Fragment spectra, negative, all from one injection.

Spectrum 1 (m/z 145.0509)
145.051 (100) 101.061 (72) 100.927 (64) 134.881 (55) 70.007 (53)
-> Composition C6H9O4-; not identified further. Elutes at 2.1 min. CE 30.

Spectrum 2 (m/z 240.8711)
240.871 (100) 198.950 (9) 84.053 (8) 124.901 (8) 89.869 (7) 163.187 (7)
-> Reads as inorganic or metal-containing ion. Elutes at 2.1 min. CE 30.

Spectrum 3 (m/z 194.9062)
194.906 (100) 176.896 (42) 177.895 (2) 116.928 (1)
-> Reads as inorganic or metal-containing ion. Elutes at 2.2 min. CE 30.

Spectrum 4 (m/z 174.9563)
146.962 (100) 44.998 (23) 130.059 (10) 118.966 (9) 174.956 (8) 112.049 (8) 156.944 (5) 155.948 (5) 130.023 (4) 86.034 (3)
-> Reads as inorganic or metal-containing ion. A better scan would help confirm this. Elutes at 2.1 min. CE 30.

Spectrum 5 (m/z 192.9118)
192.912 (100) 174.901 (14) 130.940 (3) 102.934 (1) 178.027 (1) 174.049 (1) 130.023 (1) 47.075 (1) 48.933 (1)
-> Reads as inorganic or metal-containing ion. Elutes at 2.2 min. CE 30.

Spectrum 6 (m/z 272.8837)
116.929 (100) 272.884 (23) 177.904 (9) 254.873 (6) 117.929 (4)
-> Reads as inorganic or metal-containing ion. Elutes at 2.1 min. CE 30.

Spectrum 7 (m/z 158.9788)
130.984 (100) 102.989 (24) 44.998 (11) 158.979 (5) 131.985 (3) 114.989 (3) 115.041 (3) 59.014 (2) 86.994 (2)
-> Probably not a sample metabolite as such: magnesium adduct ion, MgC3H3O6-. Elutes at 2.2 min. CE 30.

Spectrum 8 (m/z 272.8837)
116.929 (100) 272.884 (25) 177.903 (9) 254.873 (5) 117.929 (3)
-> Reads as inorganic or metal-containing ion. Elutes at 2.0 min. CE 30.

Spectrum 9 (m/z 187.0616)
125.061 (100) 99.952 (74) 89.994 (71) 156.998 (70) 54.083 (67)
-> Composition C8H11O5-; not identified further. Much of the strong signal is not assigned to this ion. Elutes at 2.2 min. CE 30.

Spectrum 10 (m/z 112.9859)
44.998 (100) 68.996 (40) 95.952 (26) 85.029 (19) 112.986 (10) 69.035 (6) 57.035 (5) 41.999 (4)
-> Composition C2F3O2-; not identified further. Much of the strong signal is not assigned to this ion. Elutes at 2.2 min. CE 30.

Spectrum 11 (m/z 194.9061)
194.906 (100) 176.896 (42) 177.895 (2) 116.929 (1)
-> Reads as inorganic or metal-containing ion. Elutes at 2.2 min. CE 30.

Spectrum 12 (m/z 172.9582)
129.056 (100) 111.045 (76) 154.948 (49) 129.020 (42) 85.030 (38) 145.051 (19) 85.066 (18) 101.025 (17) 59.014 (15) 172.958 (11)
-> Neutral losses: H2O to 154.948. No formula scored well. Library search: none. The spectrum may be mixed. Elutes at 2.1 min. CE 30.

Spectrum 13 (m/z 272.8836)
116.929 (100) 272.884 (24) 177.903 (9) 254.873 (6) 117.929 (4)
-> Reads as inorganic or metal-containing ion. Elutes at 2.2 min. CE 30.

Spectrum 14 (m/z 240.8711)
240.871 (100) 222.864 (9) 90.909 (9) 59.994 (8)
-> Reads as inorganic or metal-containing ion. A better scan would help confirm this. Elutes at 2.1 min. CE 30.

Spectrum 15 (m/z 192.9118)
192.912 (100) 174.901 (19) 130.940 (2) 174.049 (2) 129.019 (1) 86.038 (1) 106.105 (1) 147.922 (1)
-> Reads as inorganic or metal-containing ion. Elutes at 2.2 min. CE 30.

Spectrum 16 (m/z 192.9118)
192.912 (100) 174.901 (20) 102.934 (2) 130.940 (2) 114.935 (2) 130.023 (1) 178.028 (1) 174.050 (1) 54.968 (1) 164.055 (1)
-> Reads as inorganic or metal-containing ion. Elutes at 2.1 min. CE 30.

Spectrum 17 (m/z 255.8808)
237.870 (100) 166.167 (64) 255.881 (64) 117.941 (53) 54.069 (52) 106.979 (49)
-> Reads as inorganic or metal-containing ion. The spectrum may be mixed. Elutes at 2.2 min. CE 30.

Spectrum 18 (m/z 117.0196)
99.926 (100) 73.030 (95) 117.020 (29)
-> [M-H]- of C4H6O4, probably Succinic acid, O=C(O)CCC(=O)O. The spectrum may be mixed. Elutes at 2.1 min. CE 30.

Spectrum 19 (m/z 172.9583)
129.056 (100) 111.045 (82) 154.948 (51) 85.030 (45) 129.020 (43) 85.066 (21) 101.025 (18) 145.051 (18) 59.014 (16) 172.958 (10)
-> Neutral losses: H2O to 154.948. No formula scored well. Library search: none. The spectrum may be mixed. Elutes at 2.1 min. CE 30.

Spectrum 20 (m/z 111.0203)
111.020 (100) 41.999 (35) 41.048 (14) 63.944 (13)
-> Likely formula C4H4N2O2 ([M-H]-, ion C4H3N2O2-). Elutes at 2.1 min. CE 30.
Candidates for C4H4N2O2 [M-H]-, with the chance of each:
- Uracil, O=c1cc[nH]c(=O)[nH]1, p=41%
- 4-methylidenepyrazolidine-3,5-dione, C=C1C(=O)NNC1=O, p=4%
- other, p=55%
Peak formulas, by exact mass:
- 41.999 CNO-
- 111.020 precursor

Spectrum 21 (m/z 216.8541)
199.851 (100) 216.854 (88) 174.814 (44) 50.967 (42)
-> Reads as inorganic or metal-containing ion. A better scan would help confirm this. Elutes at 2.1 min. CE 30.

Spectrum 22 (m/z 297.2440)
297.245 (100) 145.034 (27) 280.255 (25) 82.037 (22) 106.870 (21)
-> Best ion formula, uncertain: C18H33O3-. Elutes at 2.1 min. CE 30.

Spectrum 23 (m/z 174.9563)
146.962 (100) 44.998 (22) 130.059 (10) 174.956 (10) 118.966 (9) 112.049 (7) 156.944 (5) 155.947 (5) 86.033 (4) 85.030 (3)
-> Reads as inorganic or metal-containing ion. A better scan would help confirm this. Elutes at 2.1 min. CE 30.

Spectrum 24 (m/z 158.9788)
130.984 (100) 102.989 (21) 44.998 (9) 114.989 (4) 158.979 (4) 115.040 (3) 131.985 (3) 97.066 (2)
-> Probably not a sample metabolite as such: magnesium adduct ion, MgC3H3O6-. Elutes at 2.1 min. CE 30.

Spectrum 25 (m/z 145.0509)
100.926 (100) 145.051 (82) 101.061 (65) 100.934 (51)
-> Composition C6H9O4-; not identified further. Much of the strong signal is not assigned to this ion. Elutes at 2.1 min. CE 30.

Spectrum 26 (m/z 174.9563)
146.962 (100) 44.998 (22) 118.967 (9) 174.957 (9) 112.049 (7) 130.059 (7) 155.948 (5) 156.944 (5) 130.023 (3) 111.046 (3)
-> Reads as inorganic or metal-containing ion. A better scan would help confirm this. Elutes at 2.2 min. CE 30.

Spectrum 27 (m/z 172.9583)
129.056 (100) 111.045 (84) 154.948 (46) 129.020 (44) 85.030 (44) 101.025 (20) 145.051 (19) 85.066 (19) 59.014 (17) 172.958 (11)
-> Neutral losses: H2O to 154.948. No formula scored well. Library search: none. The spectrum may be mixed. Elutes at 2.2 min. CE 30.

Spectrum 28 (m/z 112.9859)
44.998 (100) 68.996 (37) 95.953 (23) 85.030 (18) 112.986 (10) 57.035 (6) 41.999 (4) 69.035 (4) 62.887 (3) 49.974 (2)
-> Composition C2F3O2-; not identified further. Much of the strong signal is not assigned to this ion. Elutes at 2.1 min. CE 30.

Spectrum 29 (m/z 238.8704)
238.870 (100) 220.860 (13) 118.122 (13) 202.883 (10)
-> Reads as inorganic or metal-containing ion. A better scan would help confirm this. Elutes at 2.1 min. CE 30.

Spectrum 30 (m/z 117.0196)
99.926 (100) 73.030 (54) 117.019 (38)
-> [M-H]- of C4H6O4, probably Succinic acid, O=C(O)CCC(=O)O. The spectrum may be mixed. Elutes at 2.2 min. CE 30.

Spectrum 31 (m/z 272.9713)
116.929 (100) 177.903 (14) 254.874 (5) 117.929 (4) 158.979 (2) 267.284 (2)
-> Reads as inorganic or metal-containing ion. The spectrum may be mixed. Elutes at 2.1 min. CE 30.

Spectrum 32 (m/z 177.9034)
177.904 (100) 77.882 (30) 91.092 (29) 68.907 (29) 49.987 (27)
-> Reads as inorganic or metal-containing ion. Elutes at 2.2 min. CE 30.

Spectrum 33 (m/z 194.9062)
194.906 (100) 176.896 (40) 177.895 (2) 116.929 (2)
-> Reads as inorganic or metal-containing ion. Elutes at 2.1 min. CE 30.

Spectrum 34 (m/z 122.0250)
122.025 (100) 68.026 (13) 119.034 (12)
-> Likely formula C6H5NO2 ([M-H]-, ion C6H4NO2-). A better scan would help confirm this. Elutes at 2.2 min. CE 30.
Candidates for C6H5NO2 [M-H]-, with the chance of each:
- 5-iminocyclohex-3-ene-1,2-dione, N=C1C=CC(=O)C(=O)C1, p=14%
- 5-hydroxypyridine-2-carbaldehyde, O=Cc1ccc(O)cn1, p=3%
- other, p=83%

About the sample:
Mass spectrometer: Thermo Orbitrap Exploris 120
Sample: material: sterilized milk culture; strain: isolate B61; treatment: psychrophilic isolate inoculated, 6.5 C for 10 days; method: negative ion mode; group: psychrophile; chromatography: Reversed phase; ACQUITY UPLC HSS T3 (150 x 2.1mm,1.8um)
Data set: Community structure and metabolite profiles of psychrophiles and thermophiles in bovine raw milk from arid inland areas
